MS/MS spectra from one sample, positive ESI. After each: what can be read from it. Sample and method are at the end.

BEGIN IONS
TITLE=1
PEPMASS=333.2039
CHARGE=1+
333.2045 999 precursor
189.1279 68 C13H17O+ (C5H13NaO3 lost)
161.0960 37 C11H13O+ (C7H17NaO3 lost)
145.1015 31 C11H13+ (C7H17NaO4 lost)
133.1013 43 C10H13+
131.0855 31 C10H11+
123.0805 35 C8H11O+
123.0428 37
121.1013 32 C9H13+
121.0649 70 C8H9O+
119.0858 33 C9H11+
109.1013 38 C8H13+
107.0857 95 C8H11+
107.0491 36 C7H7O+
105.0701 36 C8H9+
99.0443 37 C5H7O2+
97.0648 32 C6H9O+
95.0857 114 C7H11+
95.0493 32 C6H7O+
93.0697 66 C7H9+
81.0702 83 C6H9+
60.0449 140
END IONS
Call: The ion is C18H30NaO4+. Another ion of the same compound would help confirm this. (p = 0.96). RT 4.7 min.

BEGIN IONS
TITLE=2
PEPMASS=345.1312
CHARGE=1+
345.1312 999 precursor
327.1557 10
175.1115 11 C12H15O+ (C5H7NaO5 lost)
145.1019 9 C11H13+
133.1011 23 C10H13+
125.0964 13 C8H13O+
123.0805 12 C8H11O+
121.1011 11 C9H13+
119.0858 11 C9H11+
111.0805 24 C7H11O+
109.1012 23 C8H13+
109.0651 11 C7H9O+
107.0856 28 C8H11+
105.0698 9 C8H9+
99.0440 12 C5H7O2+
95.0858 48 C7H11+
95.0494 9 C6H7O+
93.0700 26 C7H9+
87.0441 14 C4H7O2+
83.0857 34 C6H11+
81.0700 30 C6H9+
55.0546 23 C4H7+
END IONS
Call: Ion formula probably C17H22NaO6+. Another ion of the same compound would help confirm this. (p = 0.67). RT 4.7 min.

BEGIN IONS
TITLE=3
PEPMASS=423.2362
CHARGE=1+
423.2371 999 precursor
352.1295 250
349.1994 59 C18H30NaO5+ (C3H6O2 lost)
333.1303 59
249.1467 52 C13H22NaO3+ (C8H14O4 lost)
235.1308 508 C12H20NaO3+ (C9H16O4 lost)
211.0945 137 C9H16NaO4+
207.1012 72 C12H15O3+
149.0965 121 C10H13O+
133.1015 67 C10H13+
125.0961 131 C8H13O+
123.0805 55 C8H11O+
123.0422 50 C5H8NaO2+
119.0855 60 C9H11+
111.0806 67 C7H11O+
107.0858 64 C8H11+
102.0913 53
99.0441 70 C5H7O2+
95.0856 183 C7H11+
95.0490 62 C6H7O+
93.0697 62 C7H9+
81.0702 132 C6H9+
END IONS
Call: C21H36NaO7+; most likely C21H36O7 as [M+Na]+. No structure assigned. (p = 0.84). RT 4.7 min.

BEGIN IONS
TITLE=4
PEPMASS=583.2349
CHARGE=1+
583.2339 733 precursor
523.2152 715 C24H36NaO11+ (C2H4O2 lost)
463.1942 450 C22H32NaO9+ (C4H8O4 lost)
403.1737 315 C20H28NaO7+ (C6H12O6 lost)
343.1518 202 C18H24NaO5+
283.1302 201 C16H20NaO3+
201.1276 521 C14H17O+
183.1171 139 C14H15+
159.1170 222 C12H15+
157.1013 173 C12H13+
155.0856 192 C12H11+
143.0857 999 C11H11+
131.0857 257 C10H11+
129.0700 130 C10H9+
121.0651 156 C8H9O+
117.0700 293 C9H9+
105.0701 189 C8H9+
95.0492 596 C6H7O+
91.0542 158 C7H7+
83.0492 165 C5H7O+
81.0701 143 C6H9+
79.0544 137 C6H7+
END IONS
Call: Ion formula probably C26H40NaO13+. (p = 0.74). RT 4.7 min.

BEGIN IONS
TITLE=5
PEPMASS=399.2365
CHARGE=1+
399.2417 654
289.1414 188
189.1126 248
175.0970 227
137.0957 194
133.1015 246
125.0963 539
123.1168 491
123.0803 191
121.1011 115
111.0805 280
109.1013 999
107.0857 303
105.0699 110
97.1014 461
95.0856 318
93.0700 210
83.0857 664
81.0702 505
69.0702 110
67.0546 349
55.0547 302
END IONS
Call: Formula candidates: C21H35O7+, score 0.56. Under C21H35O7+: main product ions: 189.1126 C9H17O4+, 175.0970 C8H15O4+, 137.0957 C9H13O+, 133.1015 C10H13+, 125.0963 C8H13O+, 123.1168 C9H15+, 123.0803 C8H11O+, 121.1011 C9H13+, 111.0805 C7H11O+, 109.1013 C8H13+, 107.0857 C8H11+, 105.0699 C8H9+, 97.1014 C7H13+, 95.0856 C7H11+, 93.0700 C7H9+, 83.0857 C6H11+, 81.0702 C6H9+, 69.0702 C5H9+, 67.0546 C5H7+, 55.0547 C4H7+. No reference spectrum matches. RT 4.7 min.

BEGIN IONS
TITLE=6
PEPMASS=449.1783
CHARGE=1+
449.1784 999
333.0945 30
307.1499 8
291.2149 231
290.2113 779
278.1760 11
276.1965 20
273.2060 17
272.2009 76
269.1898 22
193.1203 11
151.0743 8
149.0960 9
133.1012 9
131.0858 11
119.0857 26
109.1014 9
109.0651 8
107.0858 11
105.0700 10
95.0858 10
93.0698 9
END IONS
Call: Ion formula probably C21H30NaO9+. This scan alone may not settle the call. RT 4.7 min.

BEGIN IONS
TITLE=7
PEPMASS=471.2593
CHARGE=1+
283.1542 187 C15H23O5+ (C9H16O4 lost)
227.1280 999 C12H19O4+
191.1075 394 C12H15O2+
189.1128 324 C9H17O4+
181.1223 501 C11H17O2+
163.1117 434 C11H15O+
153.1275 185 C10H17O+
145.1011 109 C11H13+
135.1172 215 C10H15+
125.0962 645 C8H13O+
121.1011 248 C9H13+
111.0804 194 C7H11O+
111.0442 280 C6H7O2+
109.1012 336 C8H13+
107.0858 322 C8H11+
97.1013 558 C7H13+
95.0856 247 C7H11+
93.0701 276 C7H9+
83.0857 368 C6H11+
81.0702 268 C6H9+
79.0544 186 C6H7+
67.0546 260 C5H7+
END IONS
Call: Ion formula probably C24H39O9+. (p = 0.88). RT 4.7 min.

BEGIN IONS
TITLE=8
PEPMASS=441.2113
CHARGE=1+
201.1274 594 C14H17O+
183.1169 260 C14H15+
159.1175 218 C12H15+
157.1014 183 C12H13+
155.0856 185 C12H11+
147.0807 111 C10H11O+
143.0857 924 C11H11+
131.0856 278 C10H11+
129.0700 155 C10H9+
121.0649 175 C8H9O+
119.0859 130 C9H11+
117.0699 999 C9H9+
109.0650 123 C7H9O+
105.0702 140 C8H9+
95.0856 160 C7H11+
95.0492 816 C6H7O+
93.0699 198 C7H9+
91.0542 203 C7H7+
81.0700 288 C6H9+
79.0545 142 C6H7+
71.0496 149 C4H7O+
67.0546 114 C5H7+
END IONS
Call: C22H33O9+; most likely C22H32O9 as [M+H]+. No structure assigned. (p = 0.86). RT 4.7 min.

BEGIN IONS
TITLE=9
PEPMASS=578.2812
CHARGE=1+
321.1686 85 C18H25O5+
261.1486 213 C16H21O3+
201.1275 987 C14H17O+
183.1169 293 C14H15+
159.1170 392 C12H15+
157.1021 118 C12H13+
155.0856 121 C12H11+
147.0806 166 C10H11O+
143.0857 999 C11H11+
141.0700 94 C11H9+
131.0858 158 C10H11+
129.0695 111 C10H9+
121.0648 145 C8H9O+
119.0856 98 C9H11+
117.0701 262 C9H9+
105.0698 87 C8H9+
95.0492 776 C6H7O+
93.0700 101 C7H9+
91.0545 103 C7H7+
83.0493 92 C5H7O+
81.0700 195 C6H9+
79.0546 114 C6H7+
END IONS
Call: C26H44NO13+; most likely C26H40O13 as [M+NH4]+. No structure assigned. (p = 0.88). RT 4.7 min.

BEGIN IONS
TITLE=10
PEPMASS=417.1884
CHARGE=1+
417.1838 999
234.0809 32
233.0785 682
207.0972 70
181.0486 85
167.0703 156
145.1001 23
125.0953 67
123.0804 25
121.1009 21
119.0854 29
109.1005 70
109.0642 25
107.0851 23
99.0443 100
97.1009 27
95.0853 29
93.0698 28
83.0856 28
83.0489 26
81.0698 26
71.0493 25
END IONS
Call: Small ions: 109.1005 C8H13+, 99.0443 C5H7O2+. No confident formula. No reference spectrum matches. RT 4.8 min.

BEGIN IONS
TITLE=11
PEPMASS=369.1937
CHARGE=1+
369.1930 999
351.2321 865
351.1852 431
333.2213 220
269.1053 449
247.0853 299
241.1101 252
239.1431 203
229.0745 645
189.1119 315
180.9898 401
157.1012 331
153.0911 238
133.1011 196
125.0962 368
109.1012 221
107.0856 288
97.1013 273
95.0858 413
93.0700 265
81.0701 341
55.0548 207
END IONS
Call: Small ions: 157.1012 C12H13+, 133.1011 C10H13+, 125.0962 C8H13O+, 109.1012 C8H13+, 107.0856 C8H11+, 97.1013 C7H13+, 95.0858 C7H11+, 93.0700 C7H9+, 81.0701 C6H9+, 55.0548 C4H7+. No confident formula. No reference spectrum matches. RT 4.8 min.

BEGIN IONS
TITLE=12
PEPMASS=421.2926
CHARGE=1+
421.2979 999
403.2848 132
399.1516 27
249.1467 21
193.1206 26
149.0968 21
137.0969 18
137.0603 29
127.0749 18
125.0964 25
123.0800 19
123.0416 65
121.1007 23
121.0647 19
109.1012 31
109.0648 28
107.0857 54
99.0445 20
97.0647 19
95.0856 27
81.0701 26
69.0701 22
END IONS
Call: Small ions: 149.0968 C10H13O+, 137.0603 C8H9O2+, 125.0964 C8H13O+, 121.1007 C9H13+, 121.0647 C8H9O+, 109.1012 C8H13+, 109.0648 C7H9O+, 107.0857 C8H11+, 99.0445 C5H7O2+, 97.0647 C6H9O+, 95.0856 C7H11+, 81.0701 C6H9+, 69.0701 C5H9+. No confident formula. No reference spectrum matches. RT 4.8 min.

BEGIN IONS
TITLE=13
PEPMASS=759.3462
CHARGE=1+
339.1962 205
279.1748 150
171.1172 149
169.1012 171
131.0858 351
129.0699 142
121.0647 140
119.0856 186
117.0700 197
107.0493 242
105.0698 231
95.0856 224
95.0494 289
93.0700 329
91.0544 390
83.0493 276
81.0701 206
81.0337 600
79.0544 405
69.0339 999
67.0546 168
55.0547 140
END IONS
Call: Small ions: 171.1172 C13H15+, 169.1012 C13H13+, 131.0858 C10H11+, 129.0699 C10H9+, 121.0647 C8H9O+, 119.0856 C9H11+, 117.0700 C9H9+, 107.0493 C7H7O+, 105.0698 C8H9+, 95.0856 C7H11+, 95.0494 C6H7O+, 93.0700 C7H9+, 91.0544 C7H7+, 83.0493 C5H7O+, 81.0701 C6H9+, 81.0337 C5H5O+, 79.0544 C6H7+, 69.0339 C4H5O+, 67.0546 C5H7+, 55.0547 C4H7+. Commonly read as 91.0544 (benzyl or tropylium), though other structures fit. Formula candidates: C36H55O17+, score 0.17. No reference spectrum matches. RT 4.8 min.

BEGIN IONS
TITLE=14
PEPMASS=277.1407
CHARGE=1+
277.1413 999 precursor
259.1693 157
231.1745 61
161.0965 61 C11H13O+ (C3H9NaO3 lost)
149.1327 81 C11H17+ (C3H5NaO4 lost)
147.1169 80 C11H15+ (C3H7NaO4 lost)
145.1012 64 C11H13+ (C3H9NaO4 lost)
135.1169 155 C10H15+ (C4H7NaO4 lost)
135.0804 78 C9H11O+ (C5H11NaO3 lost)
133.1014 100 C10H13+ (C4H9NaO4 lost)
121.1013 190 C9H13+ (C5H9NaO4 lost)
119.0857 104 C9H11+ (C5H11NaO4 lost)
109.1011 62 C8H13+ (C6H9NaO4 lost)
107.0856 228 C8H11+ (C6H11NaO4 lost)
105.0699 96 C8H9+ (C6H13NaO4 lost)
95.0856 149 C7H11+ (C7H11NaO4 lost)
93.0699 241 C7H9+ (C7H13NaO4 lost)
91.0544 77 C7H7+ (C7H15NaO4 lost)
81.0701 143 C6H9+ (C8H13NaO4 lost)
79.0545 161 C6H7+ (C8H15NaO4 lost)
69.0702 63 C5H9+
67.0546 95 C5H7+
END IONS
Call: C14H22NaO4+; most likely C14H22O4 as [M+Na]+. No structure assigned. (p = 0.88). RT 4.8 min.

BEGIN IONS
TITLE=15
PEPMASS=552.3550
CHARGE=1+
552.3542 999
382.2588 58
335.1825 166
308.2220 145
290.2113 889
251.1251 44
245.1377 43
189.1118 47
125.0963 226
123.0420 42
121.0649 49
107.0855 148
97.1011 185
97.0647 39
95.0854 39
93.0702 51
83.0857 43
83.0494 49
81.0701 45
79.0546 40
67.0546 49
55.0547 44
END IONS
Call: Small ions: 125.0963 C8H13O+, 121.0649 C8H9O+, 107.0855 C8H11+, 97.1011 C7H13+, 93.0702 C7H9+, 83.0494 C5H7O+, 81.0701 C6H9+, 67.0546 C5H7+. No confident formula. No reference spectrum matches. RT 4.8 min.

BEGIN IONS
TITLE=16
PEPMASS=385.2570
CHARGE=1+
385.2593 999 precursor
350.3051 172
333.2783 230
245.0707 152
194.1539 197
187.1329 285 C10H19O3+ (C11H18O3 lost)
133.1014 266 C10H13+
125.0961 412 C8H13O+
123.1169 605 C9H15+
123.0805 190 C8H11O+
121.1014 150 C9H13+
111.0805 80 C7H11O+
109.1012 235 C8H13+
107.0854 261 C8H11+
97.1013 337 C7H13+
95.0856 352 C7H11+
93.0699 204 C7H9+
83.0857 292 C6H11+
81.0701 444 C6H9+
79.0545 211 C6H7+
67.0546 256 C5H7+
55.0547 197 C4H7+
END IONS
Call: Ion formula probably C21H37O6+. (p = 0.81). RT 4.8 min.

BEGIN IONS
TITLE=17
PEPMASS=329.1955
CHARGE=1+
189.1124 541 C9H17O4+ (C8H12O2 lost)
171.1018 116 C9H15O3+ (C8H14O3 lost)
141.0911 191 C8H13O2+ (C9H16O4 lost)
135.0805 85 C9H11O+ (C8H18O5 lost)
125.0962 737 C8H13O+
123.0808 154 C8H11O+
121.1012 91 C9H13+
111.0805 49 C7H11O+
109.1014 80 C8H13+
107.0854 165 C8H11+
97.1013 560 C7H13+
95.0856 999 C7H11+
93.0700 110 C7H9+
85.0651 118 C5H9O+
83.0858 182 C6H11+
81.0701 233 C6H9+
79.0546 81 C6H7+
71.0859 47 C5H11+
69.0703 88 C5H9+
67.0546 216 C5H7+
57.0703 82 C4H9+
55.0548 153 C4H7+
END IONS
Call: C17H29O6+; most likely C17H28O6 as [M+H]+. No structure assigned. (p = 0.79). RT 4.8 min.

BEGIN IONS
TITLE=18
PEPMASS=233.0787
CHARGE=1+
233.0786 999 precursor
215.1805 48
215.1438 119
177.0913 79
175.1120 152
173.1319 154
159.1171 99
147.1166 102
145.1019 163
133.1013 106
131.0855 94 C10H11+ (CH3NaO4 lost)
121.1011 103 C9H13+ (C2HNaO4 lost)
119.0855 87 C9H11+ (C2H3NaO4 lost)
109.0650 88 C7H9O+ (C4H5NaO3 lost)
107.0853 94 C8H11+ (C3H3NaO4 lost)
105.0699 112 C8H9+ (C3H5NaO4 lost)
105.0335 111 C7H5O+ (C4H9NaO3 lost)
95.0855 94 C7H11+ (C4H3NaO4 lost)
93.0699 98 C7H9+ (C4H5NaO4 lost)
81.0701 141 C6H9+ (C5H5NaO4 lost)
79.0544 84 C6H7+ (C5H7NaO4 lost)
59.0497 49 C3H7O+ (C8H7NaO3 lost)
END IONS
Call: Ion formula probably C11H14NaO4+. (p = 0.59). RT 4.8 min.

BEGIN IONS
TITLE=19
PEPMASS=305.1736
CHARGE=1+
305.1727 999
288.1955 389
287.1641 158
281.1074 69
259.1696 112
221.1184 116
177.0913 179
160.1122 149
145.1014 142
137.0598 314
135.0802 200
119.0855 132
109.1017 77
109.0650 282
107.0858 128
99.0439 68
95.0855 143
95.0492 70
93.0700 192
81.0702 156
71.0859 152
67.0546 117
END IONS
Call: Precursor loses H2O to 287.1641, CH2O2 to 259.1696. Small ions: 160.1122 C11H14N+, 145.1014 C11H13+, 119.0855 C9H11+, 109.1017 C8H13+, 109.0650 C7H9O+, 107.0858 C8H11+, 99.0439 C5H7O2+, 95.0855 C7H11+, 95.0492 C6H7O+, 93.0700 C7H9+, 81.0702 C6H9+, 71.0859 C5H11+, 67.0546 C5H7+. No confident formula. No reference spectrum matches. RT 4.8 min.

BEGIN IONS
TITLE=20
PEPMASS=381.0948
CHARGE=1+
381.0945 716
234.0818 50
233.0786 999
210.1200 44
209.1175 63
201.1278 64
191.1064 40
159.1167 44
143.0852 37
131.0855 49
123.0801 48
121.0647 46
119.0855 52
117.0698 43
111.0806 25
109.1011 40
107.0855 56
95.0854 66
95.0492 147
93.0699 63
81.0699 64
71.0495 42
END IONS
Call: Small ions: 119.0855 C9H11+, 107.0855 C8H11+, 95.0854 C7H11+, 95.0492 C6H7O+, 93.0699 C7H9+, 81.0699 C6H9+. Formula candidates: C19H18NaO7+, score 0.16. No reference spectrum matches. RT 4.8 min.

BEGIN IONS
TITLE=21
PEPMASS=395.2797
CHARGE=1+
167.0706 342 C9H11O3+
159.1170 137 C12H15+
151.1121 149 C10H15O+
147.1166 229 C11H15+
145.1012 235 C11H13+
133.1014 237 C10H13+
127.1116 270 C8H15O+
125.0962 999 C8H13O+
123.0805 137 C8H11O+
121.1012 225 C9H13+
119.0855 268 C9H11+
111.0805 147 C7H11O+
109.1011 295 C8H13+
109.0649 146 C7H9O+
107.0859 432 C8H11+
105.0701 140 C8H9+
95.0855 394 C7H11+
93.0699 142 C7H9+
83.0857 133 C6H11+
81.0701 446 C6H9+
71.0495 254 C4H7O+
67.0546 137 C5H7+
END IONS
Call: The ion is C23H39O5+. This scan alone may not settle the call. (p = 0.98). RT 4.8 min.

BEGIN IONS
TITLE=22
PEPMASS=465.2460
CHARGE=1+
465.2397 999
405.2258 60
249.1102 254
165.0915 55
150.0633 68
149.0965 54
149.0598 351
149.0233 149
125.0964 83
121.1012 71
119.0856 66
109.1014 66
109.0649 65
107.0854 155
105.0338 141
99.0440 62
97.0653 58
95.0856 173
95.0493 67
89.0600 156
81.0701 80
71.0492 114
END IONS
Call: Precursor loses C2H4O2 to 405.2258. Small ions: 165.0915 C10H13O2+, 149.0965 C10H13O+, 125.0964 C8H13O+, 121.1012 C9H13+, 119.0856 C9H11+, 109.1014 C8H13+, 109.0649 C7H9O+, 107.0854 C8H11+, 99.0440 C5H7O2+, 97.0653 C6H9O+, 95.0856 C7H11+, 95.0493 C6H7O+, 89.0600 C4H9O2+, 81.0701 C6H9+, 71.0492 C4H7O+. Commonly read as 89.0600 (polyethylene glycol unit), though other structures fit. Formula candidates: C23H38NaO8+, score 0.09. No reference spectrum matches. RT 4.8 min.

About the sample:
Instrument: Q Exactive
Sample: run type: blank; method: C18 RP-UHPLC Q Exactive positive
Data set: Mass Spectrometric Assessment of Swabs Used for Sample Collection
